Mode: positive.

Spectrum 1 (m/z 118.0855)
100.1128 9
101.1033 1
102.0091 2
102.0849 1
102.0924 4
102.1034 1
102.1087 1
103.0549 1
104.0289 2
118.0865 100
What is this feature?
Ion formula probably C5H12NO2+. Retention time: 438 s.

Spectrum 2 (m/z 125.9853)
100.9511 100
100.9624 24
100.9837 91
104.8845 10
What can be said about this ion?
Likely inorganic or metal-containing ion. This scan alone may not settle the call. (p = 0.57). Retention time: 446 s.

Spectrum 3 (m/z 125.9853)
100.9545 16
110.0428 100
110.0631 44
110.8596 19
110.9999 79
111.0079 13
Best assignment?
Likely inorganic or metal-containing ion. This scan alone may not settle the call. (p = 0.62). Retention time: 470 s.

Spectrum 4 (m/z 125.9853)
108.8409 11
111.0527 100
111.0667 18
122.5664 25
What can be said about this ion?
Likely inorganic or metal-containing ion. This scan alone may not settle the call. (p = 0.68). Retention time: 476 s.

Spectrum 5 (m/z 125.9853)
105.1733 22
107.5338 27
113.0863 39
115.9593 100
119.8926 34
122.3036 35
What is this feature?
Likely inorganic or metal-containing ion. This scan alone may not settle the call. (p = 0.76). Retention time: 481 s.

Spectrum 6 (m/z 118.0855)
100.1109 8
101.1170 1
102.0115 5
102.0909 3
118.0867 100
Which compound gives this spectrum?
Ion formula probably C5H12NO2+. This scan alone may not settle the call. Retention time: 488 s.

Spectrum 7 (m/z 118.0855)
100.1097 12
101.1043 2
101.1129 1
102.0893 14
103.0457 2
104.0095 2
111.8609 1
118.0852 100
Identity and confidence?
Ion formula probably C5H12NO2+. This scan alone may not settle the call. Retention time: 491 s.

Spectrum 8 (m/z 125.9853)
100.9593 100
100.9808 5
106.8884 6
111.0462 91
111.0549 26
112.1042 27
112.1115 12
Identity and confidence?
Likely inorganic or metal-containing ion. This scan alone may not settle the call. (p = 0.74). Retention time: 505 s.

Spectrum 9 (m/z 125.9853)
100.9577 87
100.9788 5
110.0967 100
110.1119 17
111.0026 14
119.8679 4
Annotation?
Likely inorganic or metal-containing ion. This scan alone may not settle the call. (p = 0.72). Retention time: 541 s.

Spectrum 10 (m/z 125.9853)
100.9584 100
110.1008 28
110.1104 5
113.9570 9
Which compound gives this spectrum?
Likely inorganic or metal-containing ion. This scan alone may not settle the call. (p = 0.70). Retention time: 552 s.

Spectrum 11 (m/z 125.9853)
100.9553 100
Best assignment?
Likely inorganic or metal-containing ion. This scan alone may not settle the call. (p = 0.61). Retention time: 562 s.

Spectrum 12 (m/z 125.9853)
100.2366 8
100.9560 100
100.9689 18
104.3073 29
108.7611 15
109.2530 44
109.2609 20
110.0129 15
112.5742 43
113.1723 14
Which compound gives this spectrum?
Likely inorganic or metal-containing ion. This scan alone may not settle the call. (p = 0.63). Retention time: 594 s.

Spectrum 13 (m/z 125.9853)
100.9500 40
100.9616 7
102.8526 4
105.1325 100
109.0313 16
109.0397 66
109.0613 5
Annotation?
Likely inorganic or metal-containing ion. This scan alone may not settle the call. (p = 0.66). Retention time: 597 s.

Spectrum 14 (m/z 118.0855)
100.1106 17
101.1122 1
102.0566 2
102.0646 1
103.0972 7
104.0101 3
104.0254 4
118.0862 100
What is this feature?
Ion formula probably C5H12NO2+. This scan alone may not settle the call. Retention time: 606 s.

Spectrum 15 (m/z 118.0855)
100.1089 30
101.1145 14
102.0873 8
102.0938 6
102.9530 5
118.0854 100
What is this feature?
Ion formula probably C5H12NO2+. Retention time: 679 s.

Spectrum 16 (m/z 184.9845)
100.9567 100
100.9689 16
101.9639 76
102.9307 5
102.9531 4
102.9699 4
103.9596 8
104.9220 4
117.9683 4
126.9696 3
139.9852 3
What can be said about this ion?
Likely inorganic or metal-containing ion. (p = 0.80). Retention time: 734 s.

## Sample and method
Organism listed for the study: Environmental
Acquired on: Agilent 6545 LC/Q-TOF
This injection: material: ex vivo human gut microbiome community
Title: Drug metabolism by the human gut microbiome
